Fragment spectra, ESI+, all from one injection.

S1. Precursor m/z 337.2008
95.050=6 [C6H7O+] 97.029=33 [C5H5O2+] 107.086=3 119.086=5 [C9H11+] 123.081=6 [C8H11O+] 129.055=5 [C6H9O3+] 131.086=4 [C10H11+] 133.101=5 145.101=4 151.075=33 [C9H11O2+] 157.101=4 159.117=4 [C12H15+] 161.096=5 [C11H13O+] 171.117=5 [C13H15+] 173.133=4 175.112=8 [C12H15O+] 179.071=4 185.132=5 [C14H17+] 189.127=12 [C13H17O+] 191.143=4 207.138=17 [C13H19O2+] 213.127=4 217.123=7 [C14H17O2+] 231.138=4 [C15H19O2+] 235.133=100 [C14H19O3+] 245.154=4 255.138=4 259.133=5 [C16H19O3+ (C3H10O2 lost)] 273.148=7 277.144=4 291.159=5 301.143=5 305.174=8 319.154=9 319.190=5 337.201=78 [C19H29O5+ (precursor)]
Interpretation: C19H29O5+; most likely C19H28O5 as [M+H]+. No structure assigned. It comes off at 7.5 min.

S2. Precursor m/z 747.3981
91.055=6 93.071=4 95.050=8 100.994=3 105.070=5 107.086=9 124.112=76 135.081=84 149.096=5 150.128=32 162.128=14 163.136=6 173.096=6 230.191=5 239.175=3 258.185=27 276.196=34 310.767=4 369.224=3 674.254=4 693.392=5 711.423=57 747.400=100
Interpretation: Mass differences fit HCl to 711.423. Fragments with one fitting formula: 162.128 C11H16N+, 150.128 C10H16N+, 135.081 C9H11O+, 124.112 C8H14N+, 107.086 C8H11+, 105.070 C8H9+, 95.050 C6H7O+, 91.055 C7H7+. It comes off at 7.6 min.

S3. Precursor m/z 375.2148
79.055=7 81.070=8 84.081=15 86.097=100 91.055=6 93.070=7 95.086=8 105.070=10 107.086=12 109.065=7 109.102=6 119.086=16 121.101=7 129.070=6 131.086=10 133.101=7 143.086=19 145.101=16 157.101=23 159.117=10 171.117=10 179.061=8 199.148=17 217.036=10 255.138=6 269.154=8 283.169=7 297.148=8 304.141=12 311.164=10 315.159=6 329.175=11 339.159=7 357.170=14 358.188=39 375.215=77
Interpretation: Mass differences fit C2H6O to 329.175. Fragments with one fitting formula: 159.117 C12H15+, 157.101 C12H13+, 143.086 C11H11+, 131.086 C10H11+, 129.070 C10H9+, 121.101 C9H13+, 119.086 C9H11+, 109.102 C8H13+, 109.065 C7H9O+, 107.086 C8H11+, 105.070 C8H9+, 95.086 C7H11+, 93.070 C7H9+, 91.055 C7H7+, 86.097 C5H12N+, 84.081 C5H10N+, 81.070 C6H9+, 79.055 C6H7+. Formula candidates: C18H35N2O2S2+ (83% of fragment height). It comes off at 7.6 min.

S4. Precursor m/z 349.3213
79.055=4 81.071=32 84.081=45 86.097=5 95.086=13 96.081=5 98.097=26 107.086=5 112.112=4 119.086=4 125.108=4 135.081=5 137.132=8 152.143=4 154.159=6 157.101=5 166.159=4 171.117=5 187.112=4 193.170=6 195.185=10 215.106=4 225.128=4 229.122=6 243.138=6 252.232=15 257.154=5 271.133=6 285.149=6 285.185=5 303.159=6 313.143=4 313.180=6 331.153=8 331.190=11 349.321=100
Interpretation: Formula candidates: C22H41N2O+ (53% of fragment height). The first would be C22H40N2O as [M+H]+. Under C22H41N2O+: main product ions: 195.185 C12H23N2+, 193.170 C12H21N2+, 187.112 C13H15O+, 171.117 C13H15+, 166.159 C11H20N+, 157.101 C12H13+, 154.159 C10H20N+, 152.143 C10H18N+, 137.132 C10H17+, 135.081 C9H11O+, 125.108 C7H13N2+, 119.086 C9H11+, 112.112 C7H14N+, 107.086 C8H11+, 98.097 C6H12N+, 96.081 C6H10N+, 95.086 C7H11+, 86.097 C5H12N+, 84.081 C5H10N+, 81.071 C6H9+, 79.055 C6H7+. It comes off at 7.6 min.

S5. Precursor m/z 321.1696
81.071=19 [C6H9+] 93.070=19 [C7H9+] 105.070=18 [C8H9+] 107.086=24 [C8H11+] 109.065=19 [C7H9O+] 119.086=25 [C9H11+] 121.102=21 [C9H13+] 123.080=18 [C8H11O+] 133.101=26 145.101=31 157.101=25 [C12H13+] 159.117=24 [C12H15+] 161.096=23 [C11H13O+] 171.117=27 [C13H15+] 173.096=22 [C12H13O+] 173.133=19 [C13H17+] 175.112=21 [C12H15O+] 177.091=18 [C11H13O2+] 187.112=19 [C13H15O+] 197.133=20 [C15H17+] 201.091=20 [C13H13O2+] 201.127=25 [C14H17O+] 203.107=21 [C13H15O2+] 215.107=20 [C14H15O2+] 215.143=35 [C15H19O+] 217.122=21 [C14H17O2+] 229.122=20 229.158=25 233.153=18 243.138=38 [C16H19O2+ (C2H6O3 lost)] 257.154=54 [C17H21O2+ (CH2O2 + H2O lost)] 261.149=38 [C16H21O3+ (C2H4O2 lost)] 275.164=55 285.149=46 [C18H21O3+ (2 H2O lost)] 303.159=88 [C18H23O4+ (H2O lost)] 321.170=100 [C18H25O5+ (precursor)]
Interpretation: C18H25O5+; most likely C18H24O5 as [M+H]+. No structure assigned. It comes off at 7.5 min.

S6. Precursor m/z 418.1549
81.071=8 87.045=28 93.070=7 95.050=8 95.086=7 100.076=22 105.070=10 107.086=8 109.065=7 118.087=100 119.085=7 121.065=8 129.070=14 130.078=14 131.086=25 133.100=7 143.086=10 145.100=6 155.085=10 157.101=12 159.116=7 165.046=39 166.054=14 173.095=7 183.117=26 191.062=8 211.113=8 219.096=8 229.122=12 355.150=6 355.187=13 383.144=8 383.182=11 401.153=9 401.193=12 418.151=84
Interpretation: Fragments with one fitting formula: 143.086 C11H11+, 131.086 C10H11+, 129.070 C10H9+, 121.065 C8H9O+, 118.087 C5H12NO2+, 109.065 C7H9O+, 107.086 C8H11+, 105.070 C8H9+, 100.076 C5H10NO+, 95.086 C7H11+, 95.050 C6H7O+, 93.070 C7H9+, 87.045 C4H7O2+, 81.071 C6H9+. It comes off at 7.4 min.

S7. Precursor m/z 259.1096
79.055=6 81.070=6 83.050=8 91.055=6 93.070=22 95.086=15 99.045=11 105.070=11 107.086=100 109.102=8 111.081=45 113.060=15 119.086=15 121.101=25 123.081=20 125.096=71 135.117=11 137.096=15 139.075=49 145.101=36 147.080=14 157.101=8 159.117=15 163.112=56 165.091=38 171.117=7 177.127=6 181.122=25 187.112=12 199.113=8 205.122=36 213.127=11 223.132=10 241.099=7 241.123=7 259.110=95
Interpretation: Fragments with one fitting formula: 159.117 C12H15+, 137.096 C9H13O+, 135.117 C10H15+, 125.096 C8H13O+, 123.081 C8H11O+, 121.101 C9H13+, 119.086 C9H11+, 113.060 C6H9O2+, 111.081 C7H11O+, 109.102 C8H13+, 107.086 C8H11+, 105.070 C8H9+, 99.045 C5H7O2+, 95.086 C7H11+, 93.070 C7H9+, 91.055 C7H7+, 83.050 C5H7O+, 81.070 C6H9+, 79.055 C6H7+. It comes off at 7.5 min.

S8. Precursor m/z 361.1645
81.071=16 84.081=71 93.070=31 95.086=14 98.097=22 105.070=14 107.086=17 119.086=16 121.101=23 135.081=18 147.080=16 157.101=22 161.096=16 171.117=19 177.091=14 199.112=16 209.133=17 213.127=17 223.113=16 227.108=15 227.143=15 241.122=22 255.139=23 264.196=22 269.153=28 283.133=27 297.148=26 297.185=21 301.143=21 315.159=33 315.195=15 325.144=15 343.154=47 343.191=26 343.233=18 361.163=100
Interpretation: Mass differences fit 2 H2O to 325.144, C2H4O2 to 301.143, C6H10O5 to 199.112. Fragments with one fitting formula: 171.117 C13H15+, 135.081 C9H11O+, 121.101 C9H13+, 119.086 C9H11+, 107.086 C8H11+, 105.070 C8H9+, 98.097 C6H12N+, 95.086 C7H11+, 93.070 C7H9+, 84.081 C5H10N+, 81.071 C6H9+. It comes off at 7.5 min.

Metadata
Instrument: Q Exactive
Study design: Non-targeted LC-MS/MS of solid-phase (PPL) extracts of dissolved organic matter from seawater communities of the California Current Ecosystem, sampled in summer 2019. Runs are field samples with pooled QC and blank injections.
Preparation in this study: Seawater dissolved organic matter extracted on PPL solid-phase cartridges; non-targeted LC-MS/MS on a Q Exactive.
Run type: pooled QC
Data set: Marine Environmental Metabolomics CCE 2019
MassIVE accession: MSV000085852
